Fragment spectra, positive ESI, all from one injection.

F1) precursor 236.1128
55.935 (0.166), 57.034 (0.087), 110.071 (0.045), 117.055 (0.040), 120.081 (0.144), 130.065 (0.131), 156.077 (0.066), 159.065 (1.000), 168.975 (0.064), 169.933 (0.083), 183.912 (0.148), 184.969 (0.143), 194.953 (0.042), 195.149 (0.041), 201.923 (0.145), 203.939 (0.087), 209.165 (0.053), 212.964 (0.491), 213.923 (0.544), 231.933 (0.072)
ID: [M+NH4]+ of C9H14O6; best candidate, uncertain: triacetin, CC(=O)OCC(COC(C)=O)OC(C)=O. Some main peaks are unassigned, so the spectrum may be mixed. Observed at 2.8 min.

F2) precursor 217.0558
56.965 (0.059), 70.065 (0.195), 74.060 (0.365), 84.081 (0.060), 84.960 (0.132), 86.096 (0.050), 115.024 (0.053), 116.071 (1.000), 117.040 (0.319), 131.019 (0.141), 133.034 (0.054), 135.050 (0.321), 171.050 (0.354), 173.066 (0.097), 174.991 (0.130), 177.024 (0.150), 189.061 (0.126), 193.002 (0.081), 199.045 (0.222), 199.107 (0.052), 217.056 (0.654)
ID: Neutral losses: H2O to 199.045, CO to 189.061, CH2O2 to 171.050. No formula scored well. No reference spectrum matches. Observed at 0.4 min.

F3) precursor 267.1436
73.029 (0.855) C3H5O2+, 84.960 (0.170), 87.044 (0.063) C4H7O2+, 89.060 (1.000) C4H9O2+, 133.086 (0.454), 177.112 (0.064) C8H17O4+, 192.911 (0.081), 204.933 (0.042), 234.952 (0.072), 239.148 (0.094) C10H23O6+, 244.936 (0.270), 248.900 (0.070), 262.946 (0.069)
ID: C11H23O7+; most likely C11H22O7 as [M+H]+. No structure assigned. Observed at 1.5 min.
Ranked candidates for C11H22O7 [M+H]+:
  O=COCCOCCOCCOCCOCCO (in silico), p=0.16
  something else, p=0.84

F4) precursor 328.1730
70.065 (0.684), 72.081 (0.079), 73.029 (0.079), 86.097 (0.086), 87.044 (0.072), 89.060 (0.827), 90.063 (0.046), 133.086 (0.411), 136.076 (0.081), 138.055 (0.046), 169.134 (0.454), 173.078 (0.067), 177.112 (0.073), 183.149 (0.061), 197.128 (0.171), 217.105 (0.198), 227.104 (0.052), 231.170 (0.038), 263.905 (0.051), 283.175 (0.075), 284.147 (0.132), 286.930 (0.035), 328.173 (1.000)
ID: Low-mass fragments fit 136.076 C8H10NO+, 89.060 C4H9O2+, 87.044 C4H7O2+, 86.097 C5H12N+, 73.029 C3H5O2+, 72.081 C4H10N+, 70.065 C4H8N+. Possible markers: 89.060 (polyethylene glycol unit), 70.065 (proline immonium). No formula scored well. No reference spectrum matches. Observed at 2.5 min.

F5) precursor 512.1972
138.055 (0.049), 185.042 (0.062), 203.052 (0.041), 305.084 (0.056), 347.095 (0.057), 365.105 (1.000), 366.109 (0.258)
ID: Composition C20H34NO14+; not identified further. A better scan would help confirm this. Observed at 0.3 min.

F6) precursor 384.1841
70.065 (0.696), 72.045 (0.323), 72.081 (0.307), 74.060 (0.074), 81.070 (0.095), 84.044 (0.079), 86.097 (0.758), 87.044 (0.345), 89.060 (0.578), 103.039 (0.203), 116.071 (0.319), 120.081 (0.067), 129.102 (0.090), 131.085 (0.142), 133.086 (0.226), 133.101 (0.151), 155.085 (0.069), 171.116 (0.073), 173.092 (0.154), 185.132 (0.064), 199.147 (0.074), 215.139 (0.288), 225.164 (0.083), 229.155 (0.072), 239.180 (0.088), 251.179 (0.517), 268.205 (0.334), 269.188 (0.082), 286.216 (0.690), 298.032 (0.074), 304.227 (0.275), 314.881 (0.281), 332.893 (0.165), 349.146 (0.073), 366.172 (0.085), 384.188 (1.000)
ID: Neutral losses: SO3 to 304.227. Low-mass fragments fit 173.092 C7H13N2O3+, 171.116 C13H15+, 155.085 C12H11+, 131.085 C10H11+, 120.081 C8H10N+, 116.071 C5H10NO2+, 103.039 C4H7O3+, 89.060 C4H9O2+, 87.044 C4H7O2+, 86.097 C5H12N+, 84.044 C4H6NO+, 81.070 C6H9+, 74.060 C3H8NO+, 72.081 C4H10N+, 72.045 C3H6NO+, 70.065 C4H8N+. Possible markers: 89.060 (polyethylene glycol unit), 86.097 (leucine or isoleucine immonium), 70.065 (proline immonium). Formula candidates: C19H30NO5S+ (72% of fragment height). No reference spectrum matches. Observed at 2.7 min.

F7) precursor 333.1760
60.045 (1.000) C2H6NO+, 84.044 (0.076) C4H6NO+, 86.096 (0.798) C5H12N+, 87.055 (0.081) C3H7N2O+, 87.100 (0.067), 90.055 (0.143) C3H8NO2+, 102.055 (0.077) C4H8NO2+, 115.050 (0.222) C4H7N2O2+, 129.066 (0.065) C5H9N2O2+, 129.102 (0.069) C6H13N2O+, 132.102 (0.100) C6H14NO2+, 157.061 (0.299) C6H9N2O3+, 157.134 (0.071) C8H17N2O+, 166.087 (0.057) C9H12NO2+, 167.045 (0.088) C7H7N2O3+, 174.088 (0.117) C6H12N3O3+, 183.113 (0.058) C9H15N2O2+, 185.055 (0.142) C7H9N2O4+, 187.144 (0.282) C9H19N2O2+, 197.128 (0.147) C10H17N2O2+, 201.087 (0.096) C8H13N2O4+, 201.123 (0.066) C9H17N2O3+, 202.083 (0.574) C7H12N3O4+, 212.092 (0.078) C10H14NO4+, 213.044 (0.041), 215.139 (0.264) C10H19N2O3+, 227.201 (0.159), 231.053 (0.084), 243.134 (0.067) C11H19N2O4+, 270.145 (0.342) C12H20N3O4+, 289.088 (0.074), 311.008 (0.072), 316.150 (0.088) C13H22N3O6+
ID: Tentatively Leu-Asn-Ser, CC(C)CC(N)C(=O)NC(CC(N)=O)C(=O)NC(CO)C(=O)O or a related isomer (C13H24N4O6, [M+H]+). Observed at 0.6 min.

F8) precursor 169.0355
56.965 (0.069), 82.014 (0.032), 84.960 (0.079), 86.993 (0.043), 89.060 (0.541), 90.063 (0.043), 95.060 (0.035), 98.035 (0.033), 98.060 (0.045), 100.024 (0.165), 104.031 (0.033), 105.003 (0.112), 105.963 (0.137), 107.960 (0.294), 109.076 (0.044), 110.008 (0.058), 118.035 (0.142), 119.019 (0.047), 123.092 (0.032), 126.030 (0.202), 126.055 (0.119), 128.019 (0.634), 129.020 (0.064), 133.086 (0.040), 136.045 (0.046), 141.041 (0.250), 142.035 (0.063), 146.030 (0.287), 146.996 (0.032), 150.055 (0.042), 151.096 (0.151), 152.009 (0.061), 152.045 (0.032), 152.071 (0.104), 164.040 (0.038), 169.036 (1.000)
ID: Composition C5H5N4O3+; not identified further. A better scan would help confirm this. Some main peaks are unassigned, so the spectrum may be mixed. Observed at 0.4 min.

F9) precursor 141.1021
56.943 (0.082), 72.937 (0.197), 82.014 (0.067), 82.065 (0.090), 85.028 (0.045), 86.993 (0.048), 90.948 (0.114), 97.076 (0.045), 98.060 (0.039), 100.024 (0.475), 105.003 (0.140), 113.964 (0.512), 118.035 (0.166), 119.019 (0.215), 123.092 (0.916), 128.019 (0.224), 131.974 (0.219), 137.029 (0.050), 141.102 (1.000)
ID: C7H13N2O+; most likely C7H12N2O as [M+H]+. No structure assigned. Some main peaks are unassigned, so the spectrum may be mixed. Observed at 0.4 min.

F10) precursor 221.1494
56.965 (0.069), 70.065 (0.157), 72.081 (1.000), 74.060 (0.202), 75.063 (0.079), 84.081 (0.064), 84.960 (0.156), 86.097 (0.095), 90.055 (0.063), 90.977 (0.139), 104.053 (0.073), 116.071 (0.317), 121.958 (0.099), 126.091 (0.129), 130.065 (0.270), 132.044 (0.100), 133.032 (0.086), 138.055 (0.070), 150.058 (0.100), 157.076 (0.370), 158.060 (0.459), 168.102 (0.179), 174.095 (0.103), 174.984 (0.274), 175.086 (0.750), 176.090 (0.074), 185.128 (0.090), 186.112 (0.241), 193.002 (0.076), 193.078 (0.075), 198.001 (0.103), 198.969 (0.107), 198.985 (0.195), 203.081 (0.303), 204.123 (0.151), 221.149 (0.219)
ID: Tentative composition C9H21N2O4+. Some main peaks are unassigned, so the spectrum may be mixed. Observed at 0.4 min.

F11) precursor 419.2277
70.065 (0.103) C4H8N+, 72.081 (0.063) C4H10N+, 86.097 (0.362) C5H12N+, 87.044 (0.143) C4H7O2+, 89.060 (0.212), 90.977 (0.305), 109.076 (0.108) C6H9N2+, 128.107 (0.048) C7H14NO+, 130.065 (0.238) C9H8N+, 132.081 (0.159) C9H10N+, 133.086 (0.114), 141.102 (0.128) C7H13N2O+, 144.081 (0.118) C10H10N+, 159.092 (0.626) C10H11N2+, 170.060 (0.287) C11H8NO+, 187.087 (0.443) C11H11N2O+, 188.070 (0.167) C11H10NO2+, 200.143 (0.253) C14H18N+, 210.127 (0.054) C15H16N+, 220.936 (0.047), 227.155 (0.186) C15H19N2+, 255.149 (0.380) C16H19N2O+, 271.128 (0.105) C12H19N2O5+, 272.175 (1.000) C16H22N3O+, 273.180 (0.052), 274.118 (0.047) C14H16N3O3+, 282.905 (0.063), 283.142 (0.043), 290.102 (0.060) C15H16NO5+, 300.172 (0.192) C17H22N3O2+, 355.082 (0.063), 378.874 (0.063), 419.227 (0.284) C21H31N4O5+ precursor
ID: Tentatively CCC(C)C(NC(=O)C(N)Cc1c[nH]c2ccccc12)C(=O)NC(C(=O)O)C(C)O or a related isomer (C21H30N4O5, [M+H]+). Observed at 2.8 min.

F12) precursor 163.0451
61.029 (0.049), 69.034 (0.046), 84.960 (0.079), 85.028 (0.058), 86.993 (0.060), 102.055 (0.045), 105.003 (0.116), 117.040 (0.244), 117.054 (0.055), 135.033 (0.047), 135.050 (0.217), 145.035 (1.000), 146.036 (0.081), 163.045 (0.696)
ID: Neutral losses: H2O to 145.035, CO to 135.050, CH2O2 to 117.040. Low-mass fragments fit 117.054 C5H9O3+. No formula scored well. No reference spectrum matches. Observed at 0.4 min.

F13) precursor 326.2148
73.029 (0.332) C3H5O2+, 87.044 (0.692) C4H7O2+, 88.047 (0.066), 89.060 (1.000) C4H9O2+, 115.075 (0.873) C6H11O2+, 133.086 (0.538), 159.102 (0.049) C8H15O3+, 177.112 (0.092) C8H17O4+, 326.217 (0.095) C14H32NO7+ precursor
ID: C14H32NO7+; most likely C14H28O7 as [M+NH4]+. No structure assigned. Observed at 2.6 min.
Ranked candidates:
  21-Crown-7, C1COCCOCCOCCOCCOCCOCCO1 as [M+NH4]+, p=0.45
  C=COCCOCCOCCOCCOCCOCCO as [M+NH4]+, p=0.12
  2-methyl-1,3,6,9,12,15,18-heptaoxacycloicosane, CC1OCCOCCOCCOCCOCCOCCO1 as [M+NH4]+, p=0.07
  NCCOCCOCCOCCOCCOCCOCCO as [M+H]+, p=0.03
  something else, p=0.33

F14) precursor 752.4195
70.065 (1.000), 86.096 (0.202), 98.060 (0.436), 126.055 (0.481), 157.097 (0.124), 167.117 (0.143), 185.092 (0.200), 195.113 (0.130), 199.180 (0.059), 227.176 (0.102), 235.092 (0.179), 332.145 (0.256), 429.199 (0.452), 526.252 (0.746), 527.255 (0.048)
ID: Low-mass fragments fit 86.096 C5H12N+, 70.065 C4H8N+. Possible markers: 86.096 (leucine or isoleucine immonium), 70.065 (proline immonium). No formula scored well. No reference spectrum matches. Observed at 2.6 min.

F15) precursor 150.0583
56.050 (0.907) C3H6N+, 61.011 (0.341) C2H5S+, 68.982 (0.111), 74.024 (0.042) C2H4NO2+, 74.060 (0.070) C3H8NO+, 82.014 (0.181), 86.993 (0.174), 87.026 (0.103) C4H7S+, 89.060 (0.138) C4H9O2+, 100.024 (0.551), 102.055 (0.260) C4H8NO2+, 104.053 (0.883) C4H10NS+, 105.003 (0.213), 105.963 (0.303), 110.009 (0.199), 118.035 (0.136), 128.019 (1.000), 133.032 (0.614) C5H9O2S+, 146.030 (0.130), 150.058 (0.086) C5H12NO2S+ precursor
ID: Methionine, CSCCC(N)C(=O)O; C5H11NO2S, [M+H]+. No standard was run. Likely class: Carboxylic acids and derivatives. Observed at 0.4 min.
Ranked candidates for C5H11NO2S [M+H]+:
  Methionine, CSCCC(N)C(=O)O, p=0.91
  something else, p=0.09

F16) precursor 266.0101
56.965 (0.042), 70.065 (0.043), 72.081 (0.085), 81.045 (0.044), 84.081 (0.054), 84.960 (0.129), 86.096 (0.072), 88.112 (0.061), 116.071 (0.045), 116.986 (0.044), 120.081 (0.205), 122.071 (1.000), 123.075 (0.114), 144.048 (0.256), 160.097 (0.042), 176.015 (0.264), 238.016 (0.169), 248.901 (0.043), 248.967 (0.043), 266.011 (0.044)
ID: Neutral losses: CO to 238.016. No formula scored well. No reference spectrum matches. Observed at 0.5 min.

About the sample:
Source: Homo sapiens
MS platform: Q Exactive
Study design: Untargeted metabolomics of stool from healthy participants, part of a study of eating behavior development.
Extract: ethanol-water (9:1)
Clinical group: healthy
Method: C18 RP-UHPLC, Q Exactive, positive mode
Material: stool
Dataset: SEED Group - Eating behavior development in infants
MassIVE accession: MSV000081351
